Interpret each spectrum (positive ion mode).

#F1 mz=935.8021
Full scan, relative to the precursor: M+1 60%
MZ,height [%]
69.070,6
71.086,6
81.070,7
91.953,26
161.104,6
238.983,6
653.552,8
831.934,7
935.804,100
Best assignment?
Best ion formula, uncertain: C59H108NaO6+. This scan alone may not settle the call. tR 1295 s. Collision energy 27.5.

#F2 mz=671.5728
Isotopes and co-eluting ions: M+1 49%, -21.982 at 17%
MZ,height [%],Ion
58.969,2,
81.070,3,
83.086,3,
91.953,19,
95.086,5,C7H11+
109.102,5,C8H13+
111.118,3,
135.118,7,C10H15+
147.117,8,C11H15+
154.929,3,
161.133,6,C12H17+
179.181,4,
243.215,3,
303.230,100,C18H32NaO2+
369.352,11,
671.576,67,C45H76NaO2+ (precursor)
Which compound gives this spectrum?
A weak lead: CE 18:2, C45H76O2, [M+Na]+. tR 1292 s. Collision energy 27.5.

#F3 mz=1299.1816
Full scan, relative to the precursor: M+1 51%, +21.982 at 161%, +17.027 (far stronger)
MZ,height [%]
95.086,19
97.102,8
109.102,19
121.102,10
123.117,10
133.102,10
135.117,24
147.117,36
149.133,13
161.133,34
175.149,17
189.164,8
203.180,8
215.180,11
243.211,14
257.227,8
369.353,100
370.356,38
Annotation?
Fragments with one fitting formula: 161.133 C12H17+, 149.133 C11H17+, 147.117 C11H15+, 135.117 C10H15+, 133.102 C10H13+, 123.117 C9H15+, 121.102 C9H13+, 109.102 C8H13+, 97.102 C7H13+, 95.086 C7H11+. No confident formula. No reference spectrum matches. tR 1292 s. Collision energy 27.5.

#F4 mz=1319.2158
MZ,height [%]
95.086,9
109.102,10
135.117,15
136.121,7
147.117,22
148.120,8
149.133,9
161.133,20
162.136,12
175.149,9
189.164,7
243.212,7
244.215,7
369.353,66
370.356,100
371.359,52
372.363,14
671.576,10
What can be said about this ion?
Fragments with one fitting formula: 161.133 C12H17+, 149.133 C11H17+, 147.117 C11H15+, 135.117 C10H15+, 109.102 C8H13+, 95.086 C7H11+. No confident formula. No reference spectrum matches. tR 1297 s. Collision energy 27.5.

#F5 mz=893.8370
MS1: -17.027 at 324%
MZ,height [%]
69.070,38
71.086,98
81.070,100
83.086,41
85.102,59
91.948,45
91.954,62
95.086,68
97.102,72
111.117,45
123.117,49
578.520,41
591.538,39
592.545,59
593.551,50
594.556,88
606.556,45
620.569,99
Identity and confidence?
Fragments with one fitting formula: 123.117 C9H15+, 111.117 C8H15+, 97.102 C7H13+, 95.086 C7H11+, 85.102 C6H13+, 83.086 C6H11+, 81.070 C6H9+, 71.086 C5H11+, 69.070 C5H9+. No confident formula. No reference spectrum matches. tR 1290 s. Collision energy 27.5.

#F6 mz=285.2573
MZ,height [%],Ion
81.070,7,C6H9+
95.086,8,C7H11+
109.102,6,C8H13+
121.101,6,C9H13+
133.102,4,C10H13+
135.117,8,C10H15+
145.102,5,C11H13+
147.117,8,C11H15+
149.133,8,C11H17+
159.118,5,C12H15+
161.133,7,C12H17+
173.133,5,C13H17+
175.149,9,C13H19+
189.164,8,C14H21+ (loss of C7H12)
203.180,6,C15H23+ (loss of C6H10)
215.180,5,C16H23+ (loss of C5H10)
229.196,5,C17H25+ (loss of C4H8)
285.259,100,C21H33+ (precursor)
Which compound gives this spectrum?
[M+H-2H2O]+ of C21H36O2; best candidate, uncertain: pregnanediol, CC(O)C1CCC2C3CCC4CC(O)CCC4(C)C3CCC12C. tR 1292 s. Collision energy 27.5.
Chance of each structure for C21H36O2 [M+H-2H2O]+: pregnanediol, CC(O)C1CCC2C3CCC4CC(O)CCC4(C)C3CCC12C, p=0.52 | none of these, p=0.48

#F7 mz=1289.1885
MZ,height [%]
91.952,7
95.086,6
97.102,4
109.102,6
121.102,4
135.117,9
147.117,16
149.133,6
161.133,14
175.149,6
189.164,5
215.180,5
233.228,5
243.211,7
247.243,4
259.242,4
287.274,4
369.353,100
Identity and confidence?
Fragments with one fitting formula: 161.133 C12H17+, 149.133 C11H17+, 147.117 C11H15+, 135.117 C10H15+, 109.102 C8H13+, 95.086 C7H11+. No confident formula. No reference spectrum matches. tR 1297 s. Collision energy 27.5.

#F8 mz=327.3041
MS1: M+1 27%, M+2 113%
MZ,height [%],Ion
81.070,4,C6H9+
95.086,7,C7H11+
107.086,6,C8H11+
109.102,6,C8H13+
119.086,7,C9H11+
121.102,7,C9H13+
133.102,6,C10H13+
135.117,6,C10H15+
145.101,10,C11H13+
147.117,6,C11H15+
159.117,10,C12H15+
161.133,5,C12H17+
173.133,10,C13H17+
187.148,7,C14H19+
201.164,10,C15H21+
215.180,8,C16H23+
271.243,4,C20H31+ (loss of C4H8)
327.306,100,C24H39+ (precursor)
What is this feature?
Best ion formula, uncertain: C24H39+. tR 1293 s. Collision energy 27.5.

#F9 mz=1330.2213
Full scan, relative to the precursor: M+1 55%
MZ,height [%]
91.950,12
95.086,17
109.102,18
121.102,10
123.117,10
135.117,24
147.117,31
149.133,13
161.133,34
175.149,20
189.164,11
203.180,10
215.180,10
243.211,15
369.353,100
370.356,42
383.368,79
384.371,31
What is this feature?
Fragments with one fitting formula: 161.133 C12H17+, 149.133 C11H17+, 147.117 C11H15+, 135.117 C10H15+, 123.117 C9H15+, 121.102 C9H13+, 109.102 C8H13+, 95.086 C7H11+. No confident formula. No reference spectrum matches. tR 1300 s. Collision energy 27.5.

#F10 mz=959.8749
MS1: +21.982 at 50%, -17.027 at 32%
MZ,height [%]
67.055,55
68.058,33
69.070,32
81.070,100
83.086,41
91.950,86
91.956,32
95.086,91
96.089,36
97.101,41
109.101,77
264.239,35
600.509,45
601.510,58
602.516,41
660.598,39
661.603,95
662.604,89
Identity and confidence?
Fragments with one fitting formula: 109.101 C8H13+, 97.101 C7H13+, 95.086 C7H11+, 83.086 C6H11+, 81.070 C6H9+, 69.070 C5H9+, 67.055 C5H7+. No confident formula. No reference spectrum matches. tR 1292 s. Collision energy 27.5.

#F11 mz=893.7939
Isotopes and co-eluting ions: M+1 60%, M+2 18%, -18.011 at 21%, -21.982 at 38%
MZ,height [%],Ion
71.086,7,C5H11+
81.070,3,C6H9+
83.086,3,C6H11+
85.102,5,C6H13+
91.949,4,
91.955,2,
95.086,3,C7H11+
97.102,3,C7H13+
109.102,2,C8H13+
123.118,2,C9H15+
266.263,1,
592.539,2,
593.554,1,
594.556,3,
606.562,1,
611.536,2,C39H72NaO3+
620.573,2,
893.796,100,C57H106NaO5+ (precursor)
Which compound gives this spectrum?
Best ion formula, uncertain: C57H106NaO5+. tR 1300 s. Collision energy 27.5.

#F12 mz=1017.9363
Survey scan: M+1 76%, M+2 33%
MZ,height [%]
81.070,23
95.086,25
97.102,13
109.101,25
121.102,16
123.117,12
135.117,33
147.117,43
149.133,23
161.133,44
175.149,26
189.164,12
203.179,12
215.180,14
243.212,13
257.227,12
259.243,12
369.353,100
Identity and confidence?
Fragments with one fitting formula: 161.133 C12H17+, 149.133 C11H17+, 147.117 C11H15+, 135.117 C10H15+, 123.117 C9H15+, 121.102 C9H13+, 109.101 C8H13+, 97.102 C7H13+, 95.086 C7H11+, 81.070 C6H9+. No confident formula. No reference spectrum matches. tR 1297 s. Collision energy 27.5.

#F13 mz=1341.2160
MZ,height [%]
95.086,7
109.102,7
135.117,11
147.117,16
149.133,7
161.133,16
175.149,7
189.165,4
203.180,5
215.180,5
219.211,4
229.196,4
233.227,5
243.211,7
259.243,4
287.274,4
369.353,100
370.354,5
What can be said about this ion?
Fragments with one fitting formula: 161.133 C12H17+, 149.133 C11H17+, 147.117 C11H15+, 135.117 C10H15+, 109.102 C8H13+, 95.086 C7H11+. No confident formula. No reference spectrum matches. tR 1294 s. Collision energy 27.5.

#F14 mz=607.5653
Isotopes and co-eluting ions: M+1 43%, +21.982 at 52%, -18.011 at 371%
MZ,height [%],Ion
57.070,100,C4H9+
67.055,22,C5H7+
71.086,88,C5H11+
81.070,90,C6H9+
83.086,47,C6H11+
85.102,70,C6H13+
91.950,89,
95.086,100,C7H11+
97.102,66,C7H13+
109.102,45,C8H13+
123.117,41,C9H15+
151.150,31,C11H19+
394.050,26,
495.268,33,
535.098,27,
607.565,99,C39H75O4+ (precursor)
What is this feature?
Likely formula C39H76O5 ([M+H-H2O]+, ion C39H75O4+). tR 1295 s. Collision energy 27.5.

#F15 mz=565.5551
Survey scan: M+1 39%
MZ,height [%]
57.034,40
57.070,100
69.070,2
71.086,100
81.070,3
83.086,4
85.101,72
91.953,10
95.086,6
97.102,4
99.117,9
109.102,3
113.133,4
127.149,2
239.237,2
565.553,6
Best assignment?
Tentative formulas, best first: C37H73O3+ 0.74. If right, neutral C37H72O3, [M+H]+. Under C37H73O3+: assigned ions: 99.117 C7H15+, 95.086 C7H11+, 85.101 C6H13+, 71.086 C5H11+, 57.070 C4H9+, 57.034 C3H5O+. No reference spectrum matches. tR 1300 s. Collision energy 27.5.

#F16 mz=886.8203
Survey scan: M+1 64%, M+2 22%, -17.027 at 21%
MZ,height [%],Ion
71.086,100,C5H11+
74.004,10,
81.070,10,C6H9+
83.086,15,C6H11+
85.101,70,C6H13+
91.949,21,
95.086,19,C7H11+
97.102,11,C7H13+
107.086,10,C8H11+
111.118,11,C8H15+
214.251,11,
406.019,11,
589.555,39,C39H73O3+
599.509,15,
712.426,12,
Annotation?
Best ion formula, uncertain: C57H108NO5+. tR 1289 s. Collision energy 27.5.

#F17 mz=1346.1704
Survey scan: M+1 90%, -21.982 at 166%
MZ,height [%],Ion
95.086,29,C7H11+
109.102,27,C8H13+
135.117,32,C10H15+
147.117,42,C11H15+
149.133,22,C11H17+
161.133,31,C12H17+
175.149,23,C13H19+
203.181,23,C15H23+
327.233,19,C22H31O2+
329.245,47,
369.354,48,C27H45+
370.356,50,
384.370,20,
397.383,93,C29H49+
398.385,61,
671.572,22,
696.575,18,
697.589,100,
Identity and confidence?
Composition C94H153O4+; not identified further. Another ion of the same compound would help confirm this. tR 1301 s. Collision energy 27.5.

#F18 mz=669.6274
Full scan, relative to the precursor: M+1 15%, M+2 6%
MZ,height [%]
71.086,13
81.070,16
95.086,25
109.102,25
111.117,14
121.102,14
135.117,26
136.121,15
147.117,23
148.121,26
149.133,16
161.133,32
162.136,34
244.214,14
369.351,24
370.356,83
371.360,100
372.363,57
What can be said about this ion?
Fragments with one fitting formula: 161.133 C12H17+, 149.133 C11H17+, 147.117 C11H15+, 135.117 C10H15+, 121.102 C9H13+, 111.117 C8H15+, 109.102 C8H13+, 95.086 C7H11+, 81.070 C6H9+, 71.086 C5H11+. No confident formula. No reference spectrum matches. tR 1297 s. Collision energy 27.5.

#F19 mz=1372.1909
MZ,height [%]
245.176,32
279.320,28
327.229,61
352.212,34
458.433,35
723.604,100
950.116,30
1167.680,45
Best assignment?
Best ion formula, uncertain: C94H156NaO4+. Another ion of the same compound would help confirm this. Some main peaks are unassigned, so the spectrum may be mixed. tR 1290 s. Collision energy 27.5.

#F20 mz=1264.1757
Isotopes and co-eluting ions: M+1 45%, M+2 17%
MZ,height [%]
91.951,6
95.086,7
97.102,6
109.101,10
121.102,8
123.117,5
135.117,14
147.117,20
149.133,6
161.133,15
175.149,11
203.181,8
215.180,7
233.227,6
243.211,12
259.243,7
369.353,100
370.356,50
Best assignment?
Fragments with one fitting formula: 161.133 C12H17+, 149.133 C11H17+, 147.117 C11H15+, 135.117 C10H15+, 123.117 C9H15+, 121.102 C9H13+, 109.101 C8H13+, 97.102 C7H13+, 95.086 C7H11+. No confident formula. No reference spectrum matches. tR 1297 s. Collision energy 27.5.

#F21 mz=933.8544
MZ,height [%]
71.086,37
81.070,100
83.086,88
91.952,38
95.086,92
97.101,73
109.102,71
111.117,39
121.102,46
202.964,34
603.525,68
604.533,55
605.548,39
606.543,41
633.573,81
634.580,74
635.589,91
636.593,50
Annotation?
Fragments with one fitting formula: 121.102 C9H13+, 111.117 C8H15+, 109.102 C8H13+, 97.101 C7H13+, 95.086 C7H11+, 83.086 C6H11+, 81.070 C6H9+, 71.086 C5H11+. No confident formula. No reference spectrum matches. tR 1292 s. Collision energy 27.5.

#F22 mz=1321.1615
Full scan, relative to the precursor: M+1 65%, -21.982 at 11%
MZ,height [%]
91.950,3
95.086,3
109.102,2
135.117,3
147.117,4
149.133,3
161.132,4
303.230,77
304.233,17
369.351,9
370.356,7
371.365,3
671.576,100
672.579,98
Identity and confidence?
Best ion formula, uncertain: C90H152NaO4+. What was isolated is the M+1 isotope of that ion. tR 1300 s. Collision energy 27.5.

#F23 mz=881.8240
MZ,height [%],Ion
69.070,26,C5H9+
71.086,32,C5H11+
83.086,47,C6H11+
85.102,54,C6H13+
91.953,100,
95.086,96,C7H11+
97.102,37,C7H13+
109.102,29,C8H13+
137.134,27,C10H17+
212.160,23,
421.906,23,
484.452,25,C33H58NO+
521.012,25,
579.521,28,
580.532,55,C36H70NO4+
581.539,42,
582.545,37,C36H72NO4+
607.562,47,
Best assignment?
Best ion formula, uncertain: C54H109N2O6+. Another ion of the same compound would help confirm this. tR 1293 s. Collision energy 27.5.

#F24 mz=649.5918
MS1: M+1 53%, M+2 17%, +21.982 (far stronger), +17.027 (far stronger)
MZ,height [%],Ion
81.070,100,C6H9+
83.086,18,C6H11+
93.070,22,C7H9+
95.086,46,C7H11+
97.102,16,C7H13+
107.086,16,C8H11+
109.102,33,C8H13+
119.086,17,C9H11+
121.102,20,C9H13+
123.117,16,C9H15+
135.118,21,C10H15+
147.117,16,C11H15+
149.133,18,C11H17+
333.281,13,C22H37O2+
361.311,54,C24H41O2+
373.311,47,C25H41O2+
387.327,16,C26H43O2+
649.595,45,C45H77O2+ (precursor)
Annotation?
A weak lead: CE 18:2, C45H76O2, [M+H]+. tR 1298 s. Collision energy 27.5.

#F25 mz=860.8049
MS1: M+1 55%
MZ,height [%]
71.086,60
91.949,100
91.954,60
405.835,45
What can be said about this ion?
Best ion formula, uncertain: C55H106NO5+. Another ion of the same compound would help confirm this. Some main peaks are unassigned, so the spectrum may be mixed. tR 1290 s. Collision energy 27.5.

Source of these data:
Sample origin: Mus musculus
MS platform: Thermo Q Exactive Orbitrap
Medium: high-fat diet
Treatment: vehicle
Material: blood plasma
Sample: diet: HFD
Project: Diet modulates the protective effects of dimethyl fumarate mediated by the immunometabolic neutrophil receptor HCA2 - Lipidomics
